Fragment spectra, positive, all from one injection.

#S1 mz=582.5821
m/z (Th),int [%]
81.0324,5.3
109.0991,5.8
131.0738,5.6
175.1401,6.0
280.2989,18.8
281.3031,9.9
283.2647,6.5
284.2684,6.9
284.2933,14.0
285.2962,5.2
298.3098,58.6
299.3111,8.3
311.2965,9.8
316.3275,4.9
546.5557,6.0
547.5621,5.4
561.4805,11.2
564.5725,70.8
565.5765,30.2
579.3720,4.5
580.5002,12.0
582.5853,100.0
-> A weak lead: Cer 37:0;O2, C37H75NO3, [M+H]+. A better scan would help confirm this. Confidence 0.69. Retention time: 526 s.
Annotated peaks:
298.3098 C19H40NO+
564.5725 C37H74NO2+
582.5853 C37H76NO3+ (precursor)

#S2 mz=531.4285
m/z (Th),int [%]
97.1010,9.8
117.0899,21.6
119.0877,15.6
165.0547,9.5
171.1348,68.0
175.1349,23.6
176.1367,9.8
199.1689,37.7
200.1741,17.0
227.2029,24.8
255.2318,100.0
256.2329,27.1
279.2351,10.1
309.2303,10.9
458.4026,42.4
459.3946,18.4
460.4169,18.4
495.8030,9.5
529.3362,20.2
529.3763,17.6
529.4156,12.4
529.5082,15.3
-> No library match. No formula scored well. By mass alone: 97.1010 C7H13+. Retention time: 527 s.

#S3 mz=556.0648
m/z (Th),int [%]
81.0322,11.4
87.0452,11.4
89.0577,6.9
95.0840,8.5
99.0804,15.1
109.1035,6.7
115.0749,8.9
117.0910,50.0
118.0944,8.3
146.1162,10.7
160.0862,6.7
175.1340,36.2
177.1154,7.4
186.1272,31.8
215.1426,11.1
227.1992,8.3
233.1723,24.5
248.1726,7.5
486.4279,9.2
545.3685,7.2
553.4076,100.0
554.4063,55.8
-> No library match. No formula scored well. By mass alone: 117.0910 C6H13O2+, 99.0804 C6H11O+. Retention time: 528 s.

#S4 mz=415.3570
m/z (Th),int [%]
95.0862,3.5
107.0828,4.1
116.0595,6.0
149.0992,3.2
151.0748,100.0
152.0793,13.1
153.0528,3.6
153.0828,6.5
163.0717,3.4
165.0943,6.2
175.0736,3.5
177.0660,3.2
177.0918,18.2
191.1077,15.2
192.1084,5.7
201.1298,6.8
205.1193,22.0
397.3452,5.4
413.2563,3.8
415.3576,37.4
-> Ion formula probably C28H47O2+. A better scan would help confirm this. Confidence 0.80. Retention time: 529 s.
Annotated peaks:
151.0748 C9H11O2+
177.0918 C11H13O2+
191.1077 C12H15O2+
415.3576 C28H47O2+ (precursor)
Ranked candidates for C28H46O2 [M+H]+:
CC(=CCCC(C)CCCC1(C)CCc2cc(O)c(C)c(C)c2O1)CCCC(C)C 7%
CC(C)=CCCC(C)CCCC(C)CCCC1(C)CCc2cc(O)c(C)c(C)c2O1 7%
CC(=CCCC1(C)CCc2cc(O)c(C)c(C)c2O1)CCCC(C)CCCC(C)C 6%
dehydro-gamma-tocopherol, Cc1c(O)cc2c(c1C)OC(C)(CCCC(C)CCCC(C)CCCC(C)C)C=C2 6%
CC(=CCCC(C)CCCC1(C)CCc2c(C)c(O)cc(C)c2O1)CCCC(C)C 5%
not listed 69%

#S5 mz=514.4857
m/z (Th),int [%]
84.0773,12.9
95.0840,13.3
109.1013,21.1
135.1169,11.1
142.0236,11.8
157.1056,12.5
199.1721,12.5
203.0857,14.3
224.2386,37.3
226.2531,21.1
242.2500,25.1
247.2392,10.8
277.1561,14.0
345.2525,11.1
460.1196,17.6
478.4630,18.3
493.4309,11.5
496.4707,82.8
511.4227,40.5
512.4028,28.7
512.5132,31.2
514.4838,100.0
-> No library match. No formula scored well. By mass alone: 135.1169 C10H15+, 109.1013 C8H13+. Retention time: 530 s.

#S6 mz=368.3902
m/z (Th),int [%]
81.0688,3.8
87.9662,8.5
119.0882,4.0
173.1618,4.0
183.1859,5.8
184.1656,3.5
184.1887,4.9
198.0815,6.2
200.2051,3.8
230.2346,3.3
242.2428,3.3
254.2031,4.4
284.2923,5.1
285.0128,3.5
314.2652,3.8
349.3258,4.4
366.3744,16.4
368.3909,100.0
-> Ion formula probably C24H50NO+. A better scan would help confirm this. Retention time: 531 s.

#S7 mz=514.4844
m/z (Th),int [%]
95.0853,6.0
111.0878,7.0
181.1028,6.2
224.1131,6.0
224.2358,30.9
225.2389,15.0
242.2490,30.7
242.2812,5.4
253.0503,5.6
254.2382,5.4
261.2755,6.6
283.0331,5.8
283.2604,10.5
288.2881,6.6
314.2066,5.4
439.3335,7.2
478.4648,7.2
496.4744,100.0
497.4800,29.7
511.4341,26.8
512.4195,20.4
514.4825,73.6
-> The ion is C31H64NO4+. Retention time: 532 s.

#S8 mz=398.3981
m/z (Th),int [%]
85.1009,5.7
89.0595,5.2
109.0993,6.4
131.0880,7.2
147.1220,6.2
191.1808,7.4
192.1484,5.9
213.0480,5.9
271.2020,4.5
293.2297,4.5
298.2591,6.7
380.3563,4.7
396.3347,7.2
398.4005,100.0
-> Ion formula probably C25H52NO2+. A better scan would help confirm this. Retention time: 533 s.

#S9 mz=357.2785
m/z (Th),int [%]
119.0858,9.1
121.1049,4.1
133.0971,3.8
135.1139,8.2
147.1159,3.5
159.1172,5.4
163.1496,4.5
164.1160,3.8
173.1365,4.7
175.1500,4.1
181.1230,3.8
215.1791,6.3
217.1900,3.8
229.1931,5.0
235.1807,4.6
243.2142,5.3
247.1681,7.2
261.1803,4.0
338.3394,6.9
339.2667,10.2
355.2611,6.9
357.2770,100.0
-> The ion is C24H37O2+. Retention time: 533 s.

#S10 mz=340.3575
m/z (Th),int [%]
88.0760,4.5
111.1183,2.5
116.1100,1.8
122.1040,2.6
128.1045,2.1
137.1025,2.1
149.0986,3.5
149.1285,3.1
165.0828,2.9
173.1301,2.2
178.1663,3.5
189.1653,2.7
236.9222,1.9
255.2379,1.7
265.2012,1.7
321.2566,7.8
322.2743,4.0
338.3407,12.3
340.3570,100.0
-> Ion formula probably C22H46NO+. Retention time: 534 s.

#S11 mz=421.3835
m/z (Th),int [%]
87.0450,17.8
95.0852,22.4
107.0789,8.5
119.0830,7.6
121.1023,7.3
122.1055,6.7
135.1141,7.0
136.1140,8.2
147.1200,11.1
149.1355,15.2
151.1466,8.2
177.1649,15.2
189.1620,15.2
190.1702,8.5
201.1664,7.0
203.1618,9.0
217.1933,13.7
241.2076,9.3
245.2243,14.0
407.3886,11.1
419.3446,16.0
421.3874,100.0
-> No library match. No formula scored well. By mass alone: 95.0852 C7H11+. Retention time: 535 s.

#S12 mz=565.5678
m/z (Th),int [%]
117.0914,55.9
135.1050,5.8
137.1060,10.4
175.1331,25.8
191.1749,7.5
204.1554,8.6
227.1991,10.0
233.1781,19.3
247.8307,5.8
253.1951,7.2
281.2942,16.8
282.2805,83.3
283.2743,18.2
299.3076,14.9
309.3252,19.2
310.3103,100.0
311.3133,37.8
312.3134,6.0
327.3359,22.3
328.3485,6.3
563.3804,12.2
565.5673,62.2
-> [M+H]+ of C36H72N2O2; probably N-[2-(hexadecanoylamino)ethyl]octadecanamide, CCCCCCCCCCCCCCCCCC(=O)NCCNC(=O)CCCCCCCCCCCCCCC or a near isomer. Retention time: 536 s.

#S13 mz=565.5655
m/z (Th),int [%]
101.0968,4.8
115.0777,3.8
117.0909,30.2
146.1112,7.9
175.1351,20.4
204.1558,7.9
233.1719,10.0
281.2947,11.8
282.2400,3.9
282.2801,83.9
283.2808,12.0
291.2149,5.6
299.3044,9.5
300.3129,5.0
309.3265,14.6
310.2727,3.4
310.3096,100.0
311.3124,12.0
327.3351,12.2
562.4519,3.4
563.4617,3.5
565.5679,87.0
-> The ion is C36H73N2O2+. Class: Fatty Acyls. Confidence 1.00. Retention time: 538 s.
Annotated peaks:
101.0968 C6H13O+
117.0909 C6H13O2+
175.1351 C12H17N+•
281.2947 C18H37N2+
282.2801 C18H36NO+
309.3265 C20H41N2+
565.5679 C36H73N2O2+ (precursor)

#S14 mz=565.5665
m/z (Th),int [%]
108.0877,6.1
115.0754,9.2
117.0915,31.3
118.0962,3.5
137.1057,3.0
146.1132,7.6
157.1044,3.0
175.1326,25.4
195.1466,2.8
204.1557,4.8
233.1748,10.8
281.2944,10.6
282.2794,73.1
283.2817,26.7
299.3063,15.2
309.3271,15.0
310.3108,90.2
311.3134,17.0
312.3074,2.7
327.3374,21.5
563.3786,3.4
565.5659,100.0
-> [M+H]+ of C36H72N2O2; probably N-[2-(hexadecanoylamino)ethyl]octadecanamide, CCCCCCCCCCCCCCCCCC(=O)NCCNC(=O)CCCCCCCCCCCCCCC or a near isomer. Class: Fatty Acyls. Confidence 0.78. Retention time: 538 s.
Annotated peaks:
115.0754 C6H11O2+
117.0915 C6H13O2+
281.2944 C18H37N2+
282.2794 C18H36NO+
299.3063 C18H39N2O+
309.3271 C20H41N2+
310.3108 C20H40NO+
327.3374 C20H43N2O+
565.5659 C36H73N2O2+ (precursor)
Ranked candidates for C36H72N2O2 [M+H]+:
N-[2-(hexadecanoylamino)ethyl]octadecanamide, CCCCCCCCCCCCCCCCCC(=O)NCCNC(=O)CCCCCCCCCCCCCCC 78%
not listed 22%

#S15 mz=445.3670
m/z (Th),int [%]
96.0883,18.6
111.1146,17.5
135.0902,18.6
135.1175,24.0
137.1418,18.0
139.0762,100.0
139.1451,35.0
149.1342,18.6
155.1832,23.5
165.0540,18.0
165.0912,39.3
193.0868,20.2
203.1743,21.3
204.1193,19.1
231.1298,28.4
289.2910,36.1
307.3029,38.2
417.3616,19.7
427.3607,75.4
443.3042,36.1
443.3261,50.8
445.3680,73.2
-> The ion is C29H49O3+. A better scan would help confirm this. Retention time: 539 s.

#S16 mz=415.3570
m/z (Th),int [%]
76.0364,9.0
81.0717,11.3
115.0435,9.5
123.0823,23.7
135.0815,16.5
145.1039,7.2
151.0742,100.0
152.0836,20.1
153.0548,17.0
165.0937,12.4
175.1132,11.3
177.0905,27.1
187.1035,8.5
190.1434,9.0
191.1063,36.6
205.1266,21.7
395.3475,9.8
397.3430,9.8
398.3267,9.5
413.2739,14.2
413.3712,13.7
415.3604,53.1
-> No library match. No formula scored well. By mass alone: 153.0548 C8H9O3+. Retention time: 539 s.

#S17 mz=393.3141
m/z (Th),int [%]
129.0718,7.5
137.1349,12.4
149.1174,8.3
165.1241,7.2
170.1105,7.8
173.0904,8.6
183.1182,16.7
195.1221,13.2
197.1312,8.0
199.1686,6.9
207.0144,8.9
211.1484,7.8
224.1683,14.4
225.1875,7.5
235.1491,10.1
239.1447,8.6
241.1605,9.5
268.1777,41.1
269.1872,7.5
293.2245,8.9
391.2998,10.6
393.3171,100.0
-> Ion formula probably C28H41O+. A better scan would help confirm this. Retention time: 539 s.

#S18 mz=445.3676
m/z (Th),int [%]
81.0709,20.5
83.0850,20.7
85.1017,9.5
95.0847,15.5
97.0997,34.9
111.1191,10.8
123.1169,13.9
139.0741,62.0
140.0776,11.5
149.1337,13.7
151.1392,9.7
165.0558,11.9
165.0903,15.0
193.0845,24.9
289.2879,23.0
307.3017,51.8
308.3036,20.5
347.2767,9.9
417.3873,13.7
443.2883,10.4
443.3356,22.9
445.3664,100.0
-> Ion formula probably C29H49O3+. Retention time: 540 s.

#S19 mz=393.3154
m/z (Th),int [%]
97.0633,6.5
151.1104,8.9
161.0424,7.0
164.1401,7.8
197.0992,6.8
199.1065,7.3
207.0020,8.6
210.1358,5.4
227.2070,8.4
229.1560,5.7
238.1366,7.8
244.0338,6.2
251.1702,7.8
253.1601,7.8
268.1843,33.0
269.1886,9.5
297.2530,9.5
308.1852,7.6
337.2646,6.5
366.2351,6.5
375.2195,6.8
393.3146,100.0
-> Ion formula probably C28H41O+. A better scan would help confirm this. Retention time: 541 s.

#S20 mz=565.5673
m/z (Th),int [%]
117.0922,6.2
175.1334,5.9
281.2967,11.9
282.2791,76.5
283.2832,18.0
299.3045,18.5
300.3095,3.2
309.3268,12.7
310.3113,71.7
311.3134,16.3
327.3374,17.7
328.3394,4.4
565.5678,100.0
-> [M+H]+ of C36H72N2O2; probably N-[2-(hexadecanoylamino)ethyl]octadecanamide, CCCCCCCCCCCCCCCCCC(=O)NCCNC(=O)CCCCCCCCCCCCCCC or a near isomer. Class: Fatty Acyls. Confidence 0.73. Retention time: 543 s.
Annotated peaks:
282.2791 C18H36NO+
309.3268 C20H41N2+
310.3113 C20H40NO+
327.3374 C20H43N2O+
565.5678 C36H73N2O2+ (precursor)
Ranked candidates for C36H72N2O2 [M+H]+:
N-[2-(hexadecanoylamino)ethyl]octadecanamide, CCCCCCCCCCCCCCCCCC(=O)NCCNC(=O)CCCCCCCCCCCCCCC 73%
not listed 27%

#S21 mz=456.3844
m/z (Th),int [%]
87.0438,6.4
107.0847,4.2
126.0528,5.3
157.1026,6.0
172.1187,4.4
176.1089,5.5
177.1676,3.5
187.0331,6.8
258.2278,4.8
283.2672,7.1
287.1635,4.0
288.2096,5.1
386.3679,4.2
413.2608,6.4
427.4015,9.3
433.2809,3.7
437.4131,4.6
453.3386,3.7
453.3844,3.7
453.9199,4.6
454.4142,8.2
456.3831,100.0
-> Ion formula probably C30H50NO2+. Another ion of the same compound would help confirm this. Retention time: 543 s.

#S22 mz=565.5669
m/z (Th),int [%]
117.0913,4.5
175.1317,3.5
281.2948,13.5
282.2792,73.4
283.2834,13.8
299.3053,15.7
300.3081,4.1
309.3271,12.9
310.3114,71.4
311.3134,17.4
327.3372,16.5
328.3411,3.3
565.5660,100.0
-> [M+H]+ of C36H72N2O2; probably N-[2-(hexadecanoylamino)ethyl]octadecanamide, CCCCCCCCCCCCCCCCCC(=O)NCCNC(=O)CCCCCCCCCCCCCCC or a near isomer. Class: Fatty Acyls. Confidence 0.73. Retention time: 543 s.
Annotated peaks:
117.0913 C6H13O2+
281.2948 C18H37N2+
282.2792 C18H36NO+
299.3053 C18H39N2O+
309.3271 C20H41N2+
310.3114 C20H40NO+
327.3372 C20H43N2O+
565.5660 C36H73N2O2+ (precursor)
Ranked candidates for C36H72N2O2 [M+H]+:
N-[2-(hexadecanoylamino)ethyl]octadecanamide, CCCCCCCCCCCCCCCCCC(=O)NCCNC(=O)CCCCCCCCCCCCCCC 73%
not listed 27%

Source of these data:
Species: Homo sapiens
Mass spectrometer: maXis
Study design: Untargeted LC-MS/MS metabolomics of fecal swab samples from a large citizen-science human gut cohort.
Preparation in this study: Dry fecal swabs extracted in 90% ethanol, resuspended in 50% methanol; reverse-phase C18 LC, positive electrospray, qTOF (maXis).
Sample: material: feces; clinical group: unhealthy (not otherwise specified); extract: 90% ethanol, resuspended in 50% methanol
Data set: AmericanGut3K dataset
Accession: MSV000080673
